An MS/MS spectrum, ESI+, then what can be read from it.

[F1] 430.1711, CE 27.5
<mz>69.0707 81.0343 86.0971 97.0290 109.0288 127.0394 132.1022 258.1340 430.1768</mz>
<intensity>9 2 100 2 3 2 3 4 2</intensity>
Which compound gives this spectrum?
Ion formula probably C19H28NO10+. Confidence 0.69.
Assigned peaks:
- 69.0707 = C5H9+
- 86.0971 = C5H12N+
- 430.1768 = C19H28NO10+ (precursor)

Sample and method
Species named by the depositors: Perilla frutescens
Acquired on: Q Exactive
Title: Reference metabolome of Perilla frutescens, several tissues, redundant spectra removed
